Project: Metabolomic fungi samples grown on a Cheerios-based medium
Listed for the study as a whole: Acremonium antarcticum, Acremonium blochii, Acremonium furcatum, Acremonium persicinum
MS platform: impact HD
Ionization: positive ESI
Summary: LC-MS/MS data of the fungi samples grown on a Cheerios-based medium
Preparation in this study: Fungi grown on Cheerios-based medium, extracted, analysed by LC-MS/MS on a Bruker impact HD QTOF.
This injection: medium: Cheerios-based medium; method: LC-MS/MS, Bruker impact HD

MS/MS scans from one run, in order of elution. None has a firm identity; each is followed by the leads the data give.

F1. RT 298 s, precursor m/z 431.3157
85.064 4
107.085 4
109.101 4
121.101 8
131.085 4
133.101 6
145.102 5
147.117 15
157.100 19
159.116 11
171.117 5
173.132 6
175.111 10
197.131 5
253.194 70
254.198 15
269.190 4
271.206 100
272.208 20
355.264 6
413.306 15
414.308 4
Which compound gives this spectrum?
Peaks explained: 253.194 C19H25+, 157.100 C12H13+. Likely formula C27H42O4 ([M+H]+, ion C27H43O4+).

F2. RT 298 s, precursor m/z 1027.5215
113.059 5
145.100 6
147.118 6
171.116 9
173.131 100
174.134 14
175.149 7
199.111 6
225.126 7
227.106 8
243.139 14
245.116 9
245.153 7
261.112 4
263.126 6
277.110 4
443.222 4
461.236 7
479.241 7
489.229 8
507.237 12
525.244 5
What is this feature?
Small ions: 173.131 C13H17+, 171.116 C13H15+, 145.100 C11H13+.

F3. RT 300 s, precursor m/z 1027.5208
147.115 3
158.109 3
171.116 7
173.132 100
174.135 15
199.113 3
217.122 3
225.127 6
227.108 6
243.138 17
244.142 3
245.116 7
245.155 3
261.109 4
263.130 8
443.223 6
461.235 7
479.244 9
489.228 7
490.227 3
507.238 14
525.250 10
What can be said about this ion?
Small ions: 173.132 C13H17+, 171.116 C13H15+.

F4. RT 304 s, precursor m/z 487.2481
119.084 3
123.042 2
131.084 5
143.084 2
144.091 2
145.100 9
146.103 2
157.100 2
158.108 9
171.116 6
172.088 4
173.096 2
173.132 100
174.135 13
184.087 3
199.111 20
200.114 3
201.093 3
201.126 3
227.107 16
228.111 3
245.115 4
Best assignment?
Small ions: 173.132 C13H17+, 171.116 C13H15+.

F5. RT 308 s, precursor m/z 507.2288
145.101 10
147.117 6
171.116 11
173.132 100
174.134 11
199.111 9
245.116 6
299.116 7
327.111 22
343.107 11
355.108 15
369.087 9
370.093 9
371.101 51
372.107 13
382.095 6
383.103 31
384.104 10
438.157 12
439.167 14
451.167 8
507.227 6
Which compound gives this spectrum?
Tentatively Asperphenamate, O=C(NC(COC(=O)C(Cc1ccccc1)NC(=O)c1ccccc1)Cc1ccccc1)c1ccccc1 (C32H30N2O4, [M+H]+). A better scan would help confirm this. (p = 0.64).
Ranked candidates for C32H30N2O4 [M+H]+: Asperphenamate, O=C(NC(COC(=O)C(Cc1ccccc1)NC(=O)c1ccccc1)Cc1ccccc1)c1ccccc1, p=0.64; not listed, p=0.36

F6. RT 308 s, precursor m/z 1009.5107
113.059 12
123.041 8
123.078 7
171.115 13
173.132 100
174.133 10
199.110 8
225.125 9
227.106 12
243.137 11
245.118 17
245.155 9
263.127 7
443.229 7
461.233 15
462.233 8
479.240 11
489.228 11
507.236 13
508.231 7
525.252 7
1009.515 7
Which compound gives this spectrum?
Small ions: 173.132 C13H17+, 113.059 C6H9O2+.

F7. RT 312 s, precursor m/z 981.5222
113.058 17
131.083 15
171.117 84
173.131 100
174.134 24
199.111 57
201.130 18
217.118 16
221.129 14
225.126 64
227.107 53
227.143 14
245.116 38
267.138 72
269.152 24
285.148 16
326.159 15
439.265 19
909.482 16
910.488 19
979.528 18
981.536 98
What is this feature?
Small ions: 173.131 C13H17+, 171.117 C13H15+.

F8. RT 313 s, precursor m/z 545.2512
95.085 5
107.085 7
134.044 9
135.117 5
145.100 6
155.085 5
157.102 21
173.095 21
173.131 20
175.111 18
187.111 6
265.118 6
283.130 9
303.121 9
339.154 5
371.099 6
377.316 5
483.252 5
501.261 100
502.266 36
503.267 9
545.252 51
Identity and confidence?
Small ions: 173.131 C13H17+, 145.100 C11H13+, 107.085 C8H11+.

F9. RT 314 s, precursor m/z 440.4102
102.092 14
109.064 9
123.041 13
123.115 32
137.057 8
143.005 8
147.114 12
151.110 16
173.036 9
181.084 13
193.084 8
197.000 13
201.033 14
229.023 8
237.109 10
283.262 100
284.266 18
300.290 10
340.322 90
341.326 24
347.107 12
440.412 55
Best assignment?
No confident match or formula.

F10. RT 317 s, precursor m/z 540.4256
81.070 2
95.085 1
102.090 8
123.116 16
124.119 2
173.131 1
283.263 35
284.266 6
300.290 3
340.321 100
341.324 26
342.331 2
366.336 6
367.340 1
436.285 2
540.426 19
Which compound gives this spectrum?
Fragments: 366.336 C23H44NO2+, 283.263 C18H35O2+, 123.116 C9H15+, 102.090 C5H12NO+. Ion formula C31H58NO6+; adduct and structure open.

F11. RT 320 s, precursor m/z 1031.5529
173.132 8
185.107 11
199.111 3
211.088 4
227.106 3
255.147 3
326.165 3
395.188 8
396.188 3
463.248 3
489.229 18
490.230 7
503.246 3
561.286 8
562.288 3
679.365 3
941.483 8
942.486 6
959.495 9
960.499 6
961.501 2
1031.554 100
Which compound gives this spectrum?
Small ions: 173.132 C13H17+.

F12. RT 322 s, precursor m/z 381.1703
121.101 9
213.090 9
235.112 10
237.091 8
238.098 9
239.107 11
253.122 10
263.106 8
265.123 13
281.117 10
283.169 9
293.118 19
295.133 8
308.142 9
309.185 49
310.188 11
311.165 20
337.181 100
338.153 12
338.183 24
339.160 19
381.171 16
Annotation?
Reads as calcium adduct ion (CaC16H34O5Cl+). (p = 0.66)

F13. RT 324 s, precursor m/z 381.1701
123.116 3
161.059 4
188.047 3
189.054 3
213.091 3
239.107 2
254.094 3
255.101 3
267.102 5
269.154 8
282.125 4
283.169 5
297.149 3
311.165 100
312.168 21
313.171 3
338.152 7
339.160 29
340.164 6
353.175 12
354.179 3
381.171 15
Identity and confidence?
Ion formula probably C23H25O5+. A better scan would help confirm this.

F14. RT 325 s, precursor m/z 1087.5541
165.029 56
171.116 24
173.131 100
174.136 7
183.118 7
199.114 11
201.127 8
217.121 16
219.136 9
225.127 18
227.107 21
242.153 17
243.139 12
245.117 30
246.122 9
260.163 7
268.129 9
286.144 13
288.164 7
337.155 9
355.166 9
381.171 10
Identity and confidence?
Small ions: 173.131 C13H17+, 171.116 C13H15+.

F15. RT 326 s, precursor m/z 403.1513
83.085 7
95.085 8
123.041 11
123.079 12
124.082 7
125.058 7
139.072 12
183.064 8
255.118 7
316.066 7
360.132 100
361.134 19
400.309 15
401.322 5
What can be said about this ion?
Likely formula C23H24O5 ([M+Na]+, ion C23H24NaO5+). This ion alone may not settle the call. (p = 0.86)

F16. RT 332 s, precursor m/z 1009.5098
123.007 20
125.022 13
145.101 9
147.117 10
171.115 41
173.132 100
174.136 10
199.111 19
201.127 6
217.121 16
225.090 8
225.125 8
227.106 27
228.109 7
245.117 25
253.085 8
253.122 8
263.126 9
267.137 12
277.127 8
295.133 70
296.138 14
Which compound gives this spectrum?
Small ions: 173.132 C13H17+, 147.117 C11H15+, 125.022 C6H5O3+.

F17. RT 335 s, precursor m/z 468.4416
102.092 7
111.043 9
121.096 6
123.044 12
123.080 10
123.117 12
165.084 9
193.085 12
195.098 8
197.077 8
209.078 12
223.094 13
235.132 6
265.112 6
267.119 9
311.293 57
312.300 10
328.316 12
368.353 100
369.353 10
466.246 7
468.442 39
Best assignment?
Ion formula C29H58NO3+; adduct and structure open. A better scan would help confirm this.

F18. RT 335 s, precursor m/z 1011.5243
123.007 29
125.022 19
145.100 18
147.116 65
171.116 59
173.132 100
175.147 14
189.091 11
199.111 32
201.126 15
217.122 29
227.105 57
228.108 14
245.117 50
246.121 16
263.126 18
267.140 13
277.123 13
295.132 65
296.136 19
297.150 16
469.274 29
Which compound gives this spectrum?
Small ions: 173.132 C13H17+, 171.116 C13H15+, 147.116 C11H15+.

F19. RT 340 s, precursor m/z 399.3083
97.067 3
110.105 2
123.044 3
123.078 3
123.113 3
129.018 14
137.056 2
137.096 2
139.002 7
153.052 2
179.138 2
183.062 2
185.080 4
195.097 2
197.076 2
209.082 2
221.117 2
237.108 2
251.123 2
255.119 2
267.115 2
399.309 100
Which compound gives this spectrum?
Small ions: 137.096 C9H13O+, 129.018 C5H5O4+.

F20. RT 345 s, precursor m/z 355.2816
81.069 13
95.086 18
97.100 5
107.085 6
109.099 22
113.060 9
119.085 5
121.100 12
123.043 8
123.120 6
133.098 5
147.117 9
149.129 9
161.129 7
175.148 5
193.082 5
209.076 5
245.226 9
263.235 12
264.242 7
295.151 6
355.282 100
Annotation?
Small ions: 119.085 C9H11+, 107.085 C8H11+, 97.100 C7H13+.

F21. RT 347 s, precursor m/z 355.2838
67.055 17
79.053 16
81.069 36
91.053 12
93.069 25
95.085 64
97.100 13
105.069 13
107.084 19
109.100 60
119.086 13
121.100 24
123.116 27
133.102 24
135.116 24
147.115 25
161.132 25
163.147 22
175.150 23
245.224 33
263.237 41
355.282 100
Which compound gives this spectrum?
Main product ions: 245.224 C18H29+, 123.116 C9H15+, 109.100 C8H13+, 95.085 C7H11+, 93.069 C7H9+, 81.069 C6H9+. Likely formula C21H38O4 ([M+H]+, ion C21H39O4+). (p = 0.93)

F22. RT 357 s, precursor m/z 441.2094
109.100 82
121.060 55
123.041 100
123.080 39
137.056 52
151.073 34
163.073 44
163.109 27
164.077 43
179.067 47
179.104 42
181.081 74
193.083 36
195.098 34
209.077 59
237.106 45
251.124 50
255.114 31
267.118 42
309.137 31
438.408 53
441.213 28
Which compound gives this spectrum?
Likely formula C20H34O9 ([M+Na]+, ion C20H34NaO9+). A better scan would help confirm this. (p = 0.79)
